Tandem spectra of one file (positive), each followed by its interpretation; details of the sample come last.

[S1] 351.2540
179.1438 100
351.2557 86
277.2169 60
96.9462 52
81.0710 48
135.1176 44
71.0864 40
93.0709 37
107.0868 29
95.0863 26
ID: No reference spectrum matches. No confident formula.

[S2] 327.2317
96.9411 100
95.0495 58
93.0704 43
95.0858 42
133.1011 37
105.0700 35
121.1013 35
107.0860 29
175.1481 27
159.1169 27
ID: Best ion formula, uncertain: C22H31O2+.
Peaks:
- m/z 175.1481 C13H19+
- m/z 159.1169 C12H15+
- m/z 133.1011 C10H13+
- m/z 121.1013 C9H13+
- m/z 107.0860 C8H11+
- m/z 105.0700 C8H9+
- m/z 95.0858 C7H11+
- m/z 95.0495 C6H7O+
- m/z 93.0704 C7H9+

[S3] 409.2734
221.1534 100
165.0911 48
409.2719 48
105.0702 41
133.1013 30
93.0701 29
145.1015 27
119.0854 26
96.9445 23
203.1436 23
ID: Best ion formula, uncertain: C27H37O3+.
Peaks:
- m/z 409.2719 C27H37O3+ precursor
- m/z 221.1534 C14H21O2+
- m/z 203.1436 C14H19O+
- m/z 165.0911 C10H13O2+
- m/z 145.1015 C11H13+
- m/z 133.1013 C10H13+
- m/z 119.0854 C9H11+
- m/z 105.0702 C8H9+
- m/z 93.0701 C7H9+

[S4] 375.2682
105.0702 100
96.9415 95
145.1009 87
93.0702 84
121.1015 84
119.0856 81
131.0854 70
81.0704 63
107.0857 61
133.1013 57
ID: Best ion formula, uncertain: C27H35O+.
Candidates, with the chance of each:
- 0.13 3-hydroxy-10'-apo-alpha-carotenal, CC(C=CC=O)=CC=CC=C(C)C=CC=C(C)C=CC1C(C)=CC(O)CC1(C)C as [M+H-H2O]+
- 0.09 CC(C=CC=O)=CC=CC=C(C)C=CC=C(C)C=CC1C(C)=CC=CC1(C)C as [M+H]+ (in silico)
- 0.78 something else
Peaks:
- m/z 145.1009 C11H13+
- m/z 133.1013 C10H13+
- m/z 131.0854 C10H11+
- m/z 121.1015 C9H13+
- m/z 119.0856 C9H11+
- m/z 107.0857 C8H11+
- m/z 105.0702 C8H9+
- m/z 93.0702 C7H9+
- m/z 81.0704 C6H9+

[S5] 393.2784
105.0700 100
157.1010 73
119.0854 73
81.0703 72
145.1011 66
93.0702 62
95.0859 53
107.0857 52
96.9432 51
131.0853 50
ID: Ion C27H37O2+, likely [M+H]+ of C27H36O2; structure open. Class: Prenol lipids.
Candidates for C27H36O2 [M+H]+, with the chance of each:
- 0.37 3-hydroxy-10'-apo-alpha-carotenal, CC(C=CC=O)=CC=CC=C(C)C=CC=C(C)C=CC1C(C)=CC(O)CC1(C)C
- 0.63 something else
Peaks:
- m/z 157.1010 C12H13+
- m/z 145.1011 C11H13+
- m/z 131.0853 C10H11+
- m/z 119.0854 C9H11+
- m/z 107.0857 C8H11+
- m/z 105.0700 C8H9+
- m/z 95.0859 C7H11+
- m/z 93.0702 C7H9+
- m/z 81.0703 C6H9+

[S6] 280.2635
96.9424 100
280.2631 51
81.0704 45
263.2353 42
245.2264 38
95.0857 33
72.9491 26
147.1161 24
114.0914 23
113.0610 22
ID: Ion formula C18H34NO+; adduct and structure open.

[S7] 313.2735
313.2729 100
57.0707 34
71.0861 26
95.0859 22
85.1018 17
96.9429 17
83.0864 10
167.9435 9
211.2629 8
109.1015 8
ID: Probably MG 16:0, C19H38O4, as [M+H-H2O]+.
Peaks:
- m/z 313.2729 C19H37O3+ precursor
- m/z 109.1015 C8H13+
- m/z 95.0859 C7H11+
- m/z 85.1018 C6H13+
- m/z 83.0864 C6H11+
- m/z 71.0861 C5H11+
- m/z 57.0707 C4H9+

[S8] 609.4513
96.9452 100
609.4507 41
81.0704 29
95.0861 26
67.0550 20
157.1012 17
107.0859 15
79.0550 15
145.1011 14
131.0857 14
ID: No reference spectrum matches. No confident formula. Fragments with one fitting formula: 157.1012 C12H13+, 145.1011 C11H13+, 131.0857 C10H11+, 107.0859 C8H11+, 95.0861 C7H11+, 81.0704 C6H9+.

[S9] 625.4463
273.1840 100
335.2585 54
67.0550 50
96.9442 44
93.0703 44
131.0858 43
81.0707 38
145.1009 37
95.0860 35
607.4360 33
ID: Best ion formula, uncertain: C39H61O6+.
Peaks:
- m/z 607.4360 C39H59O5+ (loss of H2O)
- m/z 335.2585 C21H35O3+
- m/z 145.1009 C11H13+
- m/z 131.0858 C10H11+
- m/z 95.0860 C7H11+
- m/z 93.0703 C7H9+
- m/z 81.0707 C6H9+
- m/z 67.0550 C5H7+

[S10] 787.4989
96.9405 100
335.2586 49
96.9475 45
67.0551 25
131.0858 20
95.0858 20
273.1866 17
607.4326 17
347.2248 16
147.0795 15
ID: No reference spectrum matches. No confident formula. Fragments with one fitting formula: 131.0858 C10H11+, 95.0858 C7H11+.

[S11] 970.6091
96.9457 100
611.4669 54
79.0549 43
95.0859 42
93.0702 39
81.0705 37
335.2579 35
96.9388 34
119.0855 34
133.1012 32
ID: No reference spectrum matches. No confident formula. Fragments with one fitting formula: 133.1012 C10H13+, 119.0855 C9H11+, 95.0859 C7H11+, 93.0702 C7H9+, 81.0705 C6H9+.

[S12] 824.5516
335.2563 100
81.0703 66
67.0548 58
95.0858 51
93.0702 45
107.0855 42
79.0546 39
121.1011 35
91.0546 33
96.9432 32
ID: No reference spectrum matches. No confident formula. Fragments with one fitting formula: 121.1011 C9H13+, 107.0855 C8H11+, 95.0858 C7H11+, 93.0702 C7H9+, 91.0546 C7H7+, 81.0703 C6H9+, 79.0546 C6H7+, 67.0548 C5H7+.

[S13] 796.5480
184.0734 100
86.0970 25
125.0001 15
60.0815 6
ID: Ion C44H79NO9P+, likely [M+H]+ of C44H78NO9P; structure open. Class: Glycerophospholipids.
Peaks:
- m/z 184.0734 C5H15NO4P+
- m/z 125.0001 C2H6O4P+
- m/z 86.0970 C5H12N+
- m/z 60.0815 C3H10N+

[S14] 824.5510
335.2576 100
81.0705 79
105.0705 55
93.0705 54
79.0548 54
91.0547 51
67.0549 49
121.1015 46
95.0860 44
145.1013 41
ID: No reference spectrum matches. No confident formula. Fragments with one fitting formula: 145.1013 C11H13+, 121.1015 C9H13+, 105.0705 C8H9+, 95.0860 C7H11+, 93.0705 C7H9+, 91.0547 C7H7+, 81.0705 C6H9+, 79.0548 C6H7+.

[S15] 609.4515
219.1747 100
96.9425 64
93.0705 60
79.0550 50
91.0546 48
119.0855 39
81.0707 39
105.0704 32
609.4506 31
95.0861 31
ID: Best ion formula, uncertain: C39H61O5+.
Peaks:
- m/z 609.4506 C39H61O5+ precursor
- m/z 219.1747 C15H23O+
- m/z 119.0855 C9H11+
- m/z 105.0704 C8H9+
- m/z 95.0861 C7H11+
- m/z 93.0705 C7H9+
- m/z 91.0546 C7H7+
- m/z 81.0707 C6H9+
- m/z 79.0550 C6H7+

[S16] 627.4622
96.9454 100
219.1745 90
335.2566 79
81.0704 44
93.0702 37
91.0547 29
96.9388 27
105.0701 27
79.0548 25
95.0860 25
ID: Best ion formula, uncertain: C39H63O6+.
Peaks:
- m/z 219.1745 C15H23O+
- m/z 105.0701 C8H9+
- m/z 95.0860 C7H11+
- m/z 93.0702 C7H9+
- m/z 91.0547 C7H7+
- m/z 81.0704 C6H9+
- m/z 79.0548 C6H7+

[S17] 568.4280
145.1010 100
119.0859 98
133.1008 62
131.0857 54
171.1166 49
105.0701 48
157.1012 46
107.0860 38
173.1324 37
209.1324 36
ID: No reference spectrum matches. No confident formula. Fragments with one fitting formula: 173.1324 C13H17+, 171.1166 C13H15+, 157.1012 C12H13+, 145.1010 C11H13+, 131.0857 C10H11+, 119.0859 C9H11+, 107.0860 C8H11+, 105.0701 C8H9+.

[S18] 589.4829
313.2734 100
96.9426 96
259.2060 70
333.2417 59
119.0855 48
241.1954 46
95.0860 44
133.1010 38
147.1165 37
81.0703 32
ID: Ion C37H65O5+, likely [M+H]+ of C37H64O5; structure open.
Peaks:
- m/z 313.2734 C19H37O3+
- m/z 259.2060 C18H27O+
- m/z 241.1954 C18H25+
- m/z 147.1165 C11H15+
- m/z 133.1010 C10H13+
- m/z 119.0855 C9H11+
- m/z 95.0860 C7H11+
- m/z 81.0703 C6H9+

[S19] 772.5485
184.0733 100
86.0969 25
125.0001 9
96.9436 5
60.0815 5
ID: Probably PC 34:3;O, C42H78NO9P, as [M+H]+.
Peaks:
- m/z 184.0733 C5H15NO4P+
- m/z 125.0001 C2H6O4P+
- m/z 86.0969 C5H12N+
- m/z 60.0815 C3H10N+

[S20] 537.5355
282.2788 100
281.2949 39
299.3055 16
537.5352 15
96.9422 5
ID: [M+H]+ of C34H68N2O2; probably N-[2-(hexadecanoylamino)ethyl]hexadecanamide, CCCCCCCCCCCCCCCC(=O)NCCNC(=O)CCCCCCCCCCCCCCC or a near isomer.
Candidates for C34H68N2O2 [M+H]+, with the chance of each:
- 0.73 N-[2-(hexadecanoylamino)ethyl]hexadecanamide, CCCCCCCCCCCCCCCC(=O)NCCNC(=O)CCCCCCCCCCCCCCC
- 0.04 2-hexyl-N-[2-(2-hexyldecanoylamino)ethyl]decanamide, CCCCCCCCC(CCCCCC)C(=O)NCCNC(=O)C(CCCCCC)CCCCCCCC
- 0.23 something else
Peaks:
- m/z 537.5352 C34H69N2O2+ precursor
- m/z 299.3055 C18H39N2O+
- m/z 282.2788 C18H36NO+
- m/z 281.2949 C18H37N2+

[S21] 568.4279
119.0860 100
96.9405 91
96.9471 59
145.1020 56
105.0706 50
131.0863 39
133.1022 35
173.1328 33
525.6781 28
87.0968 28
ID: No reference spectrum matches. No confident formula. Fragments with one fitting formula: 173.1328 C13H17+, 119.0860 C9H11+.

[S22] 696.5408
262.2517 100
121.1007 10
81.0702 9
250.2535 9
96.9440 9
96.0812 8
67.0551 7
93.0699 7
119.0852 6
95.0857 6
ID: Ion formula C40H74NO8+; adduct and structure open.

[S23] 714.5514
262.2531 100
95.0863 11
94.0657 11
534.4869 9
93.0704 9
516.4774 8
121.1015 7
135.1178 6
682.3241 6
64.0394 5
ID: Tentatively the lipid HexCer 34:2;O3 (C40H75NO9, [M+H]+).
Peaks:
- m/z 516.4774 C34H62NO2+
- m/z 262.2531 C18H32N+
- m/z 135.1178 C10H15+
- m/z 121.1015 C9H13+
- m/z 95.0863 C7H11+
- m/z 94.0657 C6H8N+
- m/z 93.0704 C7H9+
- m/z 64.0394 CH6NO2+
